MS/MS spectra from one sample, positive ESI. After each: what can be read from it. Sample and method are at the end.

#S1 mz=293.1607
above 50% of base peak: 293.1606 [C14H21N4O3+ (precursor)]. 20-50%: 247.1545 [C13H19N4O+ loss of CH2O2], 219.1592 [C12H19N4+ loss of C2H2O3]. 5-20%: 277.1161, 275.1463, 248.1620, 166.0865 [C9H12NO2+]. below 5%: 291.1627, 265.1579, 250.1504, 247.1135, 240.1254, 240.0934, 231.1087, 221.1741 [C12H21N4+ loss of C2O3], 220.1635, 215.1372 [C10H19N2O3+ loss of C4H2N2], 212.1080, 202.1319 [C12H16N3+ loss of C2H5NO3], 201.0990 [C7H13N4O3+ loss of C7H8], 196.0579, 181.1334 [C10H17N2O+], 163.1252, 139.1191, 137.1085 [C8H13N2+], 136.0879, 129.1069, 118.0891.
Call: Tentative composition C14H21N4O3+. Estimated probability 0.78. tR 71 s.

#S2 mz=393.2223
above 50% of base peak: 393.2240 [C17H33N2O8+ (precursor)], 357.2044 [C17H29N2O6+ loss of 2 H2O], 309.1807 [C16H25N2O4+ loss of CH8O4]. 20-50%: 391.2339, 375.2116 [C17H31N2O7+ loss of H2O], 231.1705 [C11H23N2O3+], 230.1388 [C11H20NO4+], 188.0724 [C11H10NO2+]. 5-20%: 376.2117, 358.2048, 339.1937 [C17H27N2O5+ loss of 3 H2O], 311.1915, 310.1858, 245.1612, 245.1339, 244.1651, 205.0952 [C11H13N2O2+], 196.1001, 194.1197, 182.1239, 164.1078 [C10H14NO+]. below 5%: 373.2093, 235.1006, 212.1275 [C11H18NO3+], 206.1000, 196.1194 [C7H18NO5+], 129.1053, 110.0741.
Call: Tentative composition C17H33N2O8+. This scan alone may not settle the call. Estimated probability 0.88. tR 67 s.

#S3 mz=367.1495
above 50% of base peak: 367.1492 [C17H23N2O7+ (precursor)], 349.1393 [C17H21N2O6+ loss of H2O], 188.0729. 20-50%: 229.0996. 5-20%: 351.1544, 350.1493, 332.1150 [C17H18NO6+ loss of H2O + NH3], 331.1345, 305.1451, 276.1243 [C15H18NO4+ loss of C2H5NO3], 258.1197, 252.1539, 251.1568, 247.1106, 235.1124, 230.0883, 223.1576, 218.0676, 212.0975, 210.0982 [C7H16NO6+], 205.1034, 195.1116 [C10H15N2O2+], 178.1386, 170.0626, 168.0824 [C12H10N+], 156.0836, 146.0550, 120.0766.
Call: Ion C17H23N2O7+, likely [M+H]+ of C17H22N2O7; structure open. This scan alone may not settle the call. Estimated probability 0.92. tR 74 s.

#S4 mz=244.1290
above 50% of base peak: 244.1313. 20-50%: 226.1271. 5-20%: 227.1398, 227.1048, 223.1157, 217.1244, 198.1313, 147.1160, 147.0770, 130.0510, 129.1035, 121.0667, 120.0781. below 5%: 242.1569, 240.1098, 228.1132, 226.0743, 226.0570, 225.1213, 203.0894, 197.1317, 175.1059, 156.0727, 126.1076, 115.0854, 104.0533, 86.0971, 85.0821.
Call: Neutral losses: NH3 to 227.1048, C5H7NO3 to 115.0854. Fragments with one fitting formula: 115.0854 C5H11N2O+, 86.0971 C5H12N+. Possible markers: 86.0971 (leucine or isoleucine immonium). tR 96 s.

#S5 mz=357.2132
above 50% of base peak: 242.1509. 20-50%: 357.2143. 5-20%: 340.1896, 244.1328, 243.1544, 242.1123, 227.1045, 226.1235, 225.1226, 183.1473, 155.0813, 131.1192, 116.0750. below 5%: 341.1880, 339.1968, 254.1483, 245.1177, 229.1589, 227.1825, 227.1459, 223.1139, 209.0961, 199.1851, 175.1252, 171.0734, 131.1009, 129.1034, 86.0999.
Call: Fragments with one fitting formula: 131.1192 C6H15N2O+. Ranked ion formulas (unconfirmed): C16H29N4O5+, score 0.48. tR 80 s.

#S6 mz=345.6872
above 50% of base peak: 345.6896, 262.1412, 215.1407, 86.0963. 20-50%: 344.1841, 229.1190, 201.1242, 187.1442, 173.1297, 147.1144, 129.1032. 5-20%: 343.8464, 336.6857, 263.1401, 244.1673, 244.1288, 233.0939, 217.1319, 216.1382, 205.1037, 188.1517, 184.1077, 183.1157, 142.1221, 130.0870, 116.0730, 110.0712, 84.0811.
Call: Fragments with one fitting formula: 86.0963 C5H12N+, 84.0811 C5H10N+. Possible markers: 86.0963 (leucine or isoleucine immonium). tR 96 s.

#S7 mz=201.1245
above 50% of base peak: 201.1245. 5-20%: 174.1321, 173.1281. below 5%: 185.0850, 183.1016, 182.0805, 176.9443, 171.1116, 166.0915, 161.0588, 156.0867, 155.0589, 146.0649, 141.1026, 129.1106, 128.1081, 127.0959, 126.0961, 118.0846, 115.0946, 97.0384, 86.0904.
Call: The ion is C9H17N2O3+. This scan alone may not settle the call. tR 81 s.

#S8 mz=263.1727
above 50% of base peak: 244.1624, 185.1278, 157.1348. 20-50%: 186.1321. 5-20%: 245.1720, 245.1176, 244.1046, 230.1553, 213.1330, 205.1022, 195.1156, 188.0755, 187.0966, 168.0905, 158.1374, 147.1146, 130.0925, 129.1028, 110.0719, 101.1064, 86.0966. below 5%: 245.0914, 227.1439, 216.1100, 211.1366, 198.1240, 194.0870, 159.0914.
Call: Neutral losses: C6H6 to 185.1278. Fragments with one fitting formula: 101.1064 C5H13N2+, 86.0966 C5H12N+. Possible markers: 86.0966 (leucine or isoleucine immonium). tR 88 s.

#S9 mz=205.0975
above 50% of base peak: 188.0711 [C11H10NO2+ loss of NH3]. 20-50%: 205.0970 [C11H13N2O2+ (precursor)]. 5-20%: 189.0759, 159.0963, 146.0553. below 5%: 160.0783, 156.0853, 155.0823 [C7H11N2O2+ loss of C4H2], 143.0719.
Call: Likely Tryptophan, NC(Cc1c[nH]c2ccccc12)C(=O)O (C11H12N2O2, [M+H]+). This scan alone may not settle the call. Estimated probability 0.71. tR 89 s.
Ranked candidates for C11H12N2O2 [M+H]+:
  Tryptophan, NC(Cc1c[nH]c2ccccc12)C(=O)O (71%)
  not listed (29%)

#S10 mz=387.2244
above 50% of base peak: 203.1034 [C8H15N2O4+]. 20-50%: 387.2292, 385.2209, 187.1104 [C13H15O+]. 5-20%: 371.1980, 325.1911, 300.1476, 274.1234, 272.1557, 240.1004 [C15H14NO2+], 229.1506, 205.1073, 204.1052, 187.0786, 175.0909, 173.0957 [C12H13O+]. below 5%: 385.1837, 367.2081, 359.1491, 281.1782, 264.1761, 216.1334 [C9H18N3O3+], 185.0969 [C13H13O+], 182.0955, 169.0997, 157.1339 [C8H17N2O+], 147.0824, 110.0721 [C5H8N3+].
Call: Ion C17H31N4O6+, likely [M+H]+ of C17H30N4O6; structure open. This scan alone may not settle the call. Estimated probability 0.75. tR 87 s.

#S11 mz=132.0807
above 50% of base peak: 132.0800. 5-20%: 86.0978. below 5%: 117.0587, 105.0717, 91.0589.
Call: The ion is C9H10N+. tR 70 s.

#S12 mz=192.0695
above 50% of base peak: 192.0709, 174.0627, 104.0543 [C4H10NS+ loss of C3H4O3]. 20-50%: 174.1015, 150.0569 [C5H12NO2S+ loss of C2H2O], 146.0624 [C6H12NOS+ loss of CH2O2], 144.0685, 144.0491 [C6H10NOS+ loss of CH4O2], 102.0611, 98.0545. 5-20%: 164.0516, 161.1077, 145.0716, 116.0750, 106.0683 [C4H12NS+ loss of C3H2O3].
Call: Ion C7H14NO3S+, likely [M+H]+ of C7H13NO3S; structure open. Likely class: Carboxylic acids and derivatives. Estimated probability 0.87. tR 92 s.
Ranked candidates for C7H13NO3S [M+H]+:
  N-Acetyl-dl-penicillamine, CC(=O)NC(C(=O)O)C(C)(C)S (30%)
  N-acetyl-dl-methionine, CSCCC(NC(C)=O)C(=O)O (16%)
  2-acetamido-5-sulfanylpentanoic acid, CC(=O)NC(CCCS)C(=O)O (in silico) (3%)
  not listed (51%)

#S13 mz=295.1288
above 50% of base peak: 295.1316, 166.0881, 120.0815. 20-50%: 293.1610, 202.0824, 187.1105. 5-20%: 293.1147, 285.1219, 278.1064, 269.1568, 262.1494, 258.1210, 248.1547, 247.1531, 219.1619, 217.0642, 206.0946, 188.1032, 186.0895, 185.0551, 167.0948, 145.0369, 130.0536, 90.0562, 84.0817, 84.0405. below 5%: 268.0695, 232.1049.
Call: Tentative composition C14H19N2O5+. tR 88 s.

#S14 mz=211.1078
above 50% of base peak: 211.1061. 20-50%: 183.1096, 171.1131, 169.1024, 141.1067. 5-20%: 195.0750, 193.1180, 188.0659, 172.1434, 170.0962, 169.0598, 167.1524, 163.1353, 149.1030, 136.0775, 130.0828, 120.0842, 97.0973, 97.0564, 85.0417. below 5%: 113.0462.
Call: Tentative composition C10H15N2O3+. This scan alone may not settle the call. tR 80 s.

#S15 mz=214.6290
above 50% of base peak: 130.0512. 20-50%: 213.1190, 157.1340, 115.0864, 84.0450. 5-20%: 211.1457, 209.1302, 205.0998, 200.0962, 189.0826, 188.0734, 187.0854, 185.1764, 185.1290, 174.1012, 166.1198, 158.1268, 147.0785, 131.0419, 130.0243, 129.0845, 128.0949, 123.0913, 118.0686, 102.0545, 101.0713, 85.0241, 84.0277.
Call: Not annotated. tR 97 s.

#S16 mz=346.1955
above 50% of base peak: 229.1194 [C10H17N2O4+], 201.1219 [C9H17N2O3+], 118.0870 [C5H12NO2+]. 20-50%: 346.1969 [C15H28N3O6+ (precursor)], 233.0987, 215.1405 [C10H19N2O3+], 183.1126 [C9H15N2O2+]. 5-20%: 344.1875, 328.1809, 310.1785 [C15H24N3O4+ loss of 2 H2O], 262.1356, 247.1325, 244.1595, 244.1335, 227.1057, 217.0702 [C9H13O6+], 211.1061 [C10H15N2O3+], 205.1009, 187.1444 [C9H19N2O2+], 184.1121 [C13H14N+], 173.1233, 156.1030 [C8H14NO2+], 147.0775 [C5H11N2O3+], 130.0828, 116.0701 [C5H10NO2+], 106.0503 [C3H8NO3+], 102.0576, 86.0959 [C5H12N+].
Call: Tentatively Glu-Val-Val, CC(C)C(NC(=O)C(NC(=O)C(N)CCC(=O)O)C(C)C)C(=O)O or a related isomer (C15H27N3O6, [M+H]+). Estimated probability 0.50. tR 72 s.
Ranked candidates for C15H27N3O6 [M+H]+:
  Glu-Val-Val, CC(C)C(NC(=O)C(NC(=O)C(N)CCC(=O)O)C(C)C)C(=O)O (36%)
  not listed (64%)

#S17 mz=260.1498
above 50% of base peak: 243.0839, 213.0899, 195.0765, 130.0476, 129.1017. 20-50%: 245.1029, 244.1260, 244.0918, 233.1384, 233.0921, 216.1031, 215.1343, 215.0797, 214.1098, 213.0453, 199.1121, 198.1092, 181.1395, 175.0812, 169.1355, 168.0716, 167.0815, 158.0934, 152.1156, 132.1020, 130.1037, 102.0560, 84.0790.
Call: Tentative composition C12H22NO5+. This scan alone may not settle the call. Much of the strong signal is not assigned to this ion. tR 76 s.

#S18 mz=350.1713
above 50% of base peak: 116.0695 [C5H10NO2+]. 20-50%: 235.1098, 207.1107 [C11H15N2O2+]. 5-20%: 332.1144, 249.1646, 244.1252, 237.1092 [C13H17O4+], 236.1116, 234.0997, 233.0928 [C12H13N2O3+], 233.0581, 229.1156 [C10H17N2O4+], 219.1509 [C13H19N2O+], 205.0992, 189.0917 [C12H13O2+], 157.1297, 157.0915, 147.0766 [C5H11N2O3+], 138.0678, 136.0707 [C3H10N3O3+], 110.0717 [C5H8N3+], 101.0687. below 5%: 348.1639, 249.1237 [C13H17N2O3+], 247.1452 [C14H19N2O2+], 190.0895, 170.0665, 113.0713 [C5H9N2O+].
Call: Ion C17H24N3O5+, likely [M+H]+ of C17H23N3O5; structure open. This scan alone may not settle the call. Estimated probability 0.84. tR 79 s.
Ranked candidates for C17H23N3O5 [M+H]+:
  Tyr-Ala-Pro, CC(NC(=O)C(N)Cc1ccc(O)cc1)C(=O)N1CCCC1C(=O)O (19%)
  Ala-Tyr-Pro, CC(N)C(=O)NC(Cc1ccc(O)cc1)C(=O)N1CCCC1C(=O)O (3%)
  not listed (78%)

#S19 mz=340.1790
above 50% of base peak: 244.1287. 20-50%: 323.1426, 305.1375 [C18H17N4O+ loss of H2O + NH3], 266.1237, 227.1056 [C15H15O2+]. 5-20%: 324.1481, 288.1019, 287.1266 [C18H15N4+ loss of 2 H2O + NH3], 249.1008 [C16H13N2O+ loss of C2H9N3O], 248.1101, 245.1316, 228.1075, 226.1232 [C15H16NO+], 205.0978 [C11H13N2O2+], 186.0892, 147.0769, 130.0512, 110.0695 [C5H8N3+]. below 5%: 306.1313 [C17H16N5O+ loss of CH6O], 299.1700, 267.1263, 253.1681, 198.1241 [C9H16N3O2+], 166.0865 [C9H12NO2+], 115.0869 [C5H11N2O+], 101.0728, 84.0448.
Call: Tentatively Alogliptin, Cn1c(=O)cc(N2CCCC(N)C2)n(Cc2ccccc2C#N)c1=O or a related isomer (C18H21N5O2, [M+H]+). This scan alone may not settle the call. Estimated probability 0.59. tR 69 s.
Ranked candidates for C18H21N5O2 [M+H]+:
  Alogliptin, Cn1c(=O)cc(N2CCCC(N)C2)n(Cc2ccccc2C#N)c1=O (31%)
  not listed (69%)

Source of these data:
Organism: Staphylococcus haemolyticus
MS platform: maXis
Study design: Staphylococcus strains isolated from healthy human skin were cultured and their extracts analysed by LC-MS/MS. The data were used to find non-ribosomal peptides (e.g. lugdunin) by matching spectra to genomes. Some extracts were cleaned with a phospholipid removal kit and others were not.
Setting: healthy human skin isolate
Medium: Tryptic Soy Broth
Extract: methanol
Material: bacterial culture supernatant extract
Study: Staphylococcus healthy skin isolates
